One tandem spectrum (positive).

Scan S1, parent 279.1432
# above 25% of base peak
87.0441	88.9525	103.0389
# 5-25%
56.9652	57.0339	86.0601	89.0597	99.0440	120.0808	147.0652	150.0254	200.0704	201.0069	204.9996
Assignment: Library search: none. No confident formula. Low-mass fragments fit 147.0652 C6H11O4+, 120.0808 C8H10N+, 103.0389 C4H7O3+, 99.0440 C5H7O2+, 89.0597 C4H9O2+, 87.0441 C4H7O2+, 86.0601 C4H8NO+, 57.0339 C3H5O+. Possible markers: 89.0597 (polyethylene glycol unit). RT 0.9 min.

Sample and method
Organism: Homo sapiens
Mass spectrometer: Q Exactive
Study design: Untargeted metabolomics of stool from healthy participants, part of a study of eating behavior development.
Method: C18 RP-UHPLC, Q Exactive, positive mode
Clinical group: healthy
Extract: ethanol-water (9:1)
Material: stool
Study: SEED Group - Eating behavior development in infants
Keywords: Metabolomics
